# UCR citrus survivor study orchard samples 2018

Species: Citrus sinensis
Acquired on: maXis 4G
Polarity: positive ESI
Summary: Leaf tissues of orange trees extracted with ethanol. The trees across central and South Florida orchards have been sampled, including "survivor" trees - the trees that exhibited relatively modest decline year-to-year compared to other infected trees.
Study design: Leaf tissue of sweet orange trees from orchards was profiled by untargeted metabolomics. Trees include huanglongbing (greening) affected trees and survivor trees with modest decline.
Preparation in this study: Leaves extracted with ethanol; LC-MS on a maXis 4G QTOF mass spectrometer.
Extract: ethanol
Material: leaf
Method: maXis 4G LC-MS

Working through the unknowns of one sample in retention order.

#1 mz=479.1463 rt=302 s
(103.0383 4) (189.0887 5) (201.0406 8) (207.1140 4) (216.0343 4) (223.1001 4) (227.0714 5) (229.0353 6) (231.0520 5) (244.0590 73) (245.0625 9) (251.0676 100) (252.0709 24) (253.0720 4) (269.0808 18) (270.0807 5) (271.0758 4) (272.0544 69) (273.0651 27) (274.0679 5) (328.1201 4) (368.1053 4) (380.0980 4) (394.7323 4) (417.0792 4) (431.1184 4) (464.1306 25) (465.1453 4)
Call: Ion formula C28H24NaO6+; adduct and structure open. Some main peaks are unassigned, so the spectrum may be mixed.

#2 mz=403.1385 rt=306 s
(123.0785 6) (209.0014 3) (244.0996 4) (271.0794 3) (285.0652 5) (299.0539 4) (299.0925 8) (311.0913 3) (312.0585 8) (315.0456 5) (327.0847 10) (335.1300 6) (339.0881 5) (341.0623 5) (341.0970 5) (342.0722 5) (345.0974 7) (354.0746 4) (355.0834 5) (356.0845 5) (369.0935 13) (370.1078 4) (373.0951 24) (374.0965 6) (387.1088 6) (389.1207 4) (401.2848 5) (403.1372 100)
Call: Ion formula C21H23O8+; adduct and structure open. This scan alone may not settle the call.

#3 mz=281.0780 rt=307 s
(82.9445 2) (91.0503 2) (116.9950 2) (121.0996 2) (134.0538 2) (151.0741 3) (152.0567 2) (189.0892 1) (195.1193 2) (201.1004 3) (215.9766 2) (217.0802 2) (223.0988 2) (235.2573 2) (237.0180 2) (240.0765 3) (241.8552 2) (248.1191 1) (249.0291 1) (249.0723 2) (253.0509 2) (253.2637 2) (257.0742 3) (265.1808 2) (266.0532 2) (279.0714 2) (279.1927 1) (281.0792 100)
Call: Best ion formula, uncertain: C15H14NaO4+.

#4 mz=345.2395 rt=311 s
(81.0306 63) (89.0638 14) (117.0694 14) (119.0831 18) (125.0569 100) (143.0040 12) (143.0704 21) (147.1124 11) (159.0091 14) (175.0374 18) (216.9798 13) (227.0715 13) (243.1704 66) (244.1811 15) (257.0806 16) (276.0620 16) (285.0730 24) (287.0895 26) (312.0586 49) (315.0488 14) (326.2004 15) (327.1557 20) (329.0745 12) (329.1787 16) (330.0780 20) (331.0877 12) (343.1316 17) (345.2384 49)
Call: Best ion formula, uncertain: C20H34NaO3+.

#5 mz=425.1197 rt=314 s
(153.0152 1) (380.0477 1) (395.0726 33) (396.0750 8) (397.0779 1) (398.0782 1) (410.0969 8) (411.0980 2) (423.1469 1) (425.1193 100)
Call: [M+Na]+ of C21H22O8, probably Nobiletin, COc1ccc(-c2cc(=O)c3c(OC)c(OC)c(OC)c(OC)c3o2)cc1OC. Class: Flavonoids.
Annotated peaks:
  395.0726: C19H16NaO8+ loss of C2H6
  410.0969: C20H19NaO8+•
  425.1193: precursor
Structure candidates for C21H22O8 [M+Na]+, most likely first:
  Nobiletin, COc1ccc(-c2cc(=O)c3c(OC)c(OC)c(OC)c(OC)c3o2)cc1OC: 0.72
  other: 0.28

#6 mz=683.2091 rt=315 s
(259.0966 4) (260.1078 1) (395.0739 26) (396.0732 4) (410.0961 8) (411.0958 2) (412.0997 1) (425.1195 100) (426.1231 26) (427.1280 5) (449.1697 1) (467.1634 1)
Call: Ranked ion formulas (unconfirmed): C36H36NaO12+ (score 0.14, explains 97%).

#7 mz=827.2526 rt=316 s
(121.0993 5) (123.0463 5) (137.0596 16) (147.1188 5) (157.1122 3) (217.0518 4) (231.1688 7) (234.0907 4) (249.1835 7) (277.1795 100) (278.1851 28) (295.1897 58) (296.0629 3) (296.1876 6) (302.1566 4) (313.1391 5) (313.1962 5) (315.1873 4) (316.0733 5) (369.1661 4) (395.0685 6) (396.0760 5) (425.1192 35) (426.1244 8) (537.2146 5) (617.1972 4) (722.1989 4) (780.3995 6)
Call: [2M+Na]+ of C21H22O8; best candidate, uncertain: Nobiletin, COc1ccc(-c2cc(=O)c3c(OC)c(OC)c(OC)c(OC)c3o2)cc1OC. Class: Flavonoids. Another ion of the same compound would help confirm this.
Annotated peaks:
  137.0596: C8H9O2+
  249.1835: C16H25O2+
  277.1795: C17H25O3+
  295.1897: C17H27O4+
  313.1391: C17H22NaO4+
  313.1962: C15H30NaO5+

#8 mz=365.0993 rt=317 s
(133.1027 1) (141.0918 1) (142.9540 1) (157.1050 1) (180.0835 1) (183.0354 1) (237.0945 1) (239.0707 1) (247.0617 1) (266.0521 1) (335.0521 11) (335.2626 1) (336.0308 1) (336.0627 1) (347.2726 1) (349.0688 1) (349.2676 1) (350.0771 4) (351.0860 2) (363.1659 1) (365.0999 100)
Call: Likely formula C19H18O6 ([M+Na]+, ion C19H18NaO6+). This scan alone may not settle the call.
Annotated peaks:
  239.0707: C15H11O3+
  335.0521: C17H12NaO6+ loss of C2H6
  349.0688: C18H14NaO6+ loss of CH4
  350.0771: C18H15NaO6+•
  365.0999: precursor

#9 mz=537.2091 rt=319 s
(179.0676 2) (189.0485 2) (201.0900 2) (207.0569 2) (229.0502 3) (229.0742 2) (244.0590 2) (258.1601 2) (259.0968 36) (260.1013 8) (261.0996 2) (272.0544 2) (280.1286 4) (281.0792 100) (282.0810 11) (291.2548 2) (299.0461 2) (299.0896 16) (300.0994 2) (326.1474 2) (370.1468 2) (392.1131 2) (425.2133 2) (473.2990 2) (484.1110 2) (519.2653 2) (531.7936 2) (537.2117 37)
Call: Best ion formula, uncertain: C28H34NaO9+. This scan alone may not settle the call.
Annotated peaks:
  259.0968: C15H15O4+
  537.2117: precursor

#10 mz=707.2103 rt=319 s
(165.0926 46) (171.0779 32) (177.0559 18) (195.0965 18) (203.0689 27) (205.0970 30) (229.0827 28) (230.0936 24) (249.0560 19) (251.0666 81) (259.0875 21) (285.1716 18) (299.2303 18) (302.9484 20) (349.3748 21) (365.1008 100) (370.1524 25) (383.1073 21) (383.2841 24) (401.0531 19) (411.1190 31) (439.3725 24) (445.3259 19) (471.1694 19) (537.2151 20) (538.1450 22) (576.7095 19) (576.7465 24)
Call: Best ion formula, uncertain: C38H36NaO12+. Another ion of the same compound would help confirm this.
Annotated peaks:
  171.0779: C10H12NaO+
  203.0689: C12H11O3+
  229.0827: C12H14NaO3+
  230.0936: C14H14O3+•
  249.0560: C7H14NaO8+
  251.0666: C14H12NaO3+
  365.1008: C21H17O6+
  471.1694: C36H23O+

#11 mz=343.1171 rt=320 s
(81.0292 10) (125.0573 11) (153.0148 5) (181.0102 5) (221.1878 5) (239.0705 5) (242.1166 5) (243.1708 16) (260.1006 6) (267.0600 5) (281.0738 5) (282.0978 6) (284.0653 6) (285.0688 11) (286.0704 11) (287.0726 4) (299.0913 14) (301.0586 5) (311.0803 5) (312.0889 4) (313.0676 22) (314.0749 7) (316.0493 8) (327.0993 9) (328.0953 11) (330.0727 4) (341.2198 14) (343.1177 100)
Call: Likely formula C19H18O6 ([M+H]+, ion C19H19O6+).

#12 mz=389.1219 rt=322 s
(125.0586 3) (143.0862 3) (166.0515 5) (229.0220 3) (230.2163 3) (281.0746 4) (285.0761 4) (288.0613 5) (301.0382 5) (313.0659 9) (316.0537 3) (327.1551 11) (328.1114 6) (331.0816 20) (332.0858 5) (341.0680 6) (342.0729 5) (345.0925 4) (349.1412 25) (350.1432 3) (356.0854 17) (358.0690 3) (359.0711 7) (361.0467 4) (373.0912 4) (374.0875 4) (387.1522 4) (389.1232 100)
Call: Ion formula C20H21O8+; adduct and structure open.

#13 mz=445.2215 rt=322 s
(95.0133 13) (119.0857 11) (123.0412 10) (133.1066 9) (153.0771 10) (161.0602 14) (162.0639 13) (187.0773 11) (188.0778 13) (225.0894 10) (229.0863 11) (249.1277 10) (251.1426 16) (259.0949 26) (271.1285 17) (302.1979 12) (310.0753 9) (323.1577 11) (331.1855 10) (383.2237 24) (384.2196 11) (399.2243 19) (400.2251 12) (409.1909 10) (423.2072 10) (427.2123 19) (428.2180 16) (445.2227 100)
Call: Ion formula C25H33O7+; adduct and structure open. This scan alone may not settle the call.

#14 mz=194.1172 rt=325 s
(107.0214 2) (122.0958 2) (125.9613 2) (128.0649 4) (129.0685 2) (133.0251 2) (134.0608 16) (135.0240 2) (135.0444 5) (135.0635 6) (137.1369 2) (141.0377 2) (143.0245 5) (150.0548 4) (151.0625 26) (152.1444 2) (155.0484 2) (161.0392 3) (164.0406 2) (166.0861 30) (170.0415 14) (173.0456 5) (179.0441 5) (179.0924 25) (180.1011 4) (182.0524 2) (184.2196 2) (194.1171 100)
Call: [M+H]+ of C11H15NO2; a weak lead is Ethyl 4-(dimethylamino)benzoate, CCOC(=O)c1ccc(N(C)C)cc1 or something close to it.
Annotated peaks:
  122.0958: C8H12N+ loss of C3H4O2
  135.0444: C8H7O2+ loss of C3H9N
  150.0548: C8H8NO2+ loss of C3H8
  151.0625: C8H9NO2+•
  166.0861: C9H12NO2+ loss of C2H4
  179.0924: C10H13NO2+•
  180.1011: C10H14NO2+ loss of CH2
  194.1171: precursor
Structure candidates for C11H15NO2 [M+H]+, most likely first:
  Ethyl 4-(dimethylamino)benzoate, CCOC(=O)c1ccc(N(C)C)cc1: 0.43
  other: 0.57

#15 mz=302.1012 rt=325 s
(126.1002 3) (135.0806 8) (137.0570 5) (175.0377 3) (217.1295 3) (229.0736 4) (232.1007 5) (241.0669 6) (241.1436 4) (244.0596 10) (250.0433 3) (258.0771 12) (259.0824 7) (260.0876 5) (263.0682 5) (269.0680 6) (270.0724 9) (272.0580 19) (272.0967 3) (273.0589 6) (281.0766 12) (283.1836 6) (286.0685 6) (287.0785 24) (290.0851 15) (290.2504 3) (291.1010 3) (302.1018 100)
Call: Best ion formula, uncertain: C16H16NO5+.
